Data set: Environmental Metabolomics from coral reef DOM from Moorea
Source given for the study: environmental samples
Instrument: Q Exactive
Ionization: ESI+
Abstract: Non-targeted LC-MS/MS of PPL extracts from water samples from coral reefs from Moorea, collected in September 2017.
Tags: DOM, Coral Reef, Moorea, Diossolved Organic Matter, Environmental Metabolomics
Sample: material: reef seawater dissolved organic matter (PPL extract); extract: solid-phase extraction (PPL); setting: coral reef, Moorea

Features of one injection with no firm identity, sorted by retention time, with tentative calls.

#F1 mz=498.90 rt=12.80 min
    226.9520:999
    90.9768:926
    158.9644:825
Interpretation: Reads as salt cluster ion (C7H3O10F6Na6+). (p = 0.96)

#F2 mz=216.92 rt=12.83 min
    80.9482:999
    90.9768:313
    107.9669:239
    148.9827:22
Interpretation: Likely inorganic or metal-containing ion. (p = 0.80)

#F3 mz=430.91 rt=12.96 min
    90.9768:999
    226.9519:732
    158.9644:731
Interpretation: Likely inorganic or metal-containing ion. (p = 0.80)

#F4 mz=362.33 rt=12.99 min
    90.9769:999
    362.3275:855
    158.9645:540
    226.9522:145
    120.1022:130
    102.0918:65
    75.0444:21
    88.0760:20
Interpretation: Fragments with one fitting formula: 120.1022 C5H14NO2+, 102.0918 C5H12NO+.

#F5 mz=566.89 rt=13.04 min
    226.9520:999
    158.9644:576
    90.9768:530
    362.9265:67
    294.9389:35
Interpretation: Likely inorganic or metal-containing ion. (p = 0.80)

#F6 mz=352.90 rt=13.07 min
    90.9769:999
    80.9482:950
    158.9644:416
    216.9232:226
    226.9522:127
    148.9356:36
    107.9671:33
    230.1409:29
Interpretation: Likely inorganic or metal-containing ion. (p = 0.80)

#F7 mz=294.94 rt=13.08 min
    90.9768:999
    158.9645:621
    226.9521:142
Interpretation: Likely inorganic or metal-containing ion. (p = 0.80)

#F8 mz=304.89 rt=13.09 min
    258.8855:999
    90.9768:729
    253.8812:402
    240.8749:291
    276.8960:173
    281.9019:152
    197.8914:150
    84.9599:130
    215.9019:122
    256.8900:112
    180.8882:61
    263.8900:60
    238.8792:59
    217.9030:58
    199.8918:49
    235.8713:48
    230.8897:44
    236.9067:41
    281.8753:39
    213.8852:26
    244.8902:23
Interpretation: Likely inorganic or metal-containing ion. (p = 0.80)

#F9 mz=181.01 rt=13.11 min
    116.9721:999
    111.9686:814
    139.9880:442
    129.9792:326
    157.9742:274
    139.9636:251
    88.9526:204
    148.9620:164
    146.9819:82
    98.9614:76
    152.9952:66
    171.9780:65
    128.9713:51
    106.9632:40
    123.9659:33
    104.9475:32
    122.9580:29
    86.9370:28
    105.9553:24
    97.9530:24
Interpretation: Likely inorganic or metal-containing ion. (p = 0.80)

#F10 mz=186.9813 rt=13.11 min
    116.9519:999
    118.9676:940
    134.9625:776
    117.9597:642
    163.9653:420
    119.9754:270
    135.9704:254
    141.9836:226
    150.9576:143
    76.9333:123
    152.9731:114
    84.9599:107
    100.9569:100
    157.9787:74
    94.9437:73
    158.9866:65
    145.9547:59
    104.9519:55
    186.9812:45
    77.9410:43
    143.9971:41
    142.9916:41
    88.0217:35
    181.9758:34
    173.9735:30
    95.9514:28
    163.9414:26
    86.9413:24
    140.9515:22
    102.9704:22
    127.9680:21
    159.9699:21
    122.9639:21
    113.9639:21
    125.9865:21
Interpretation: Likely inorganic or metal-containing ion. (p = 0.80)

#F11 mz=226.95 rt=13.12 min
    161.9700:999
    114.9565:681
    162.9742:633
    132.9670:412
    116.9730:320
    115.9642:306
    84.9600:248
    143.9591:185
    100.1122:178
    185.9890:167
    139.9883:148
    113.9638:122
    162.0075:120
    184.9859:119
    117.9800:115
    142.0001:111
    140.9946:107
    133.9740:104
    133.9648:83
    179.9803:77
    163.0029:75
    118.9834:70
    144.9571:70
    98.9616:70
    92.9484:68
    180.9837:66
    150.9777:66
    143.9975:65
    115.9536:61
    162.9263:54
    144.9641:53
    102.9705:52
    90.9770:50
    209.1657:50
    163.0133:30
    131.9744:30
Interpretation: Likely inorganic or metal-containing ion. (p = 0.80)

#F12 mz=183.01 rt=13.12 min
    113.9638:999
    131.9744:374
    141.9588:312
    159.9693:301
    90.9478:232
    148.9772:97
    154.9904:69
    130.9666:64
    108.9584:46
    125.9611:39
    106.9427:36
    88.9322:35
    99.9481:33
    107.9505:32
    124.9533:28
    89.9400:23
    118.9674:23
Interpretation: Likely inorganic or metal-containing ion. (p = 0.80)

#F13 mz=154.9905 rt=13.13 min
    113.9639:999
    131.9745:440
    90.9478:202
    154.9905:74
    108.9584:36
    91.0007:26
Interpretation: Likely inorganic or metal-containing ion. (p = 0.80)

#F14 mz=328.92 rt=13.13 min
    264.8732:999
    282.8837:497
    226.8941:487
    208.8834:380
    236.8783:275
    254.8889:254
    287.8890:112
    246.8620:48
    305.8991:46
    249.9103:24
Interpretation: Likely inorganic or metal-containing ion. (p = 0.80)

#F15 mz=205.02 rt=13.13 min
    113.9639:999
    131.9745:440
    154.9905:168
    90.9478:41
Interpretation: Likely inorganic or metal-containing ion. (p = 0.80)
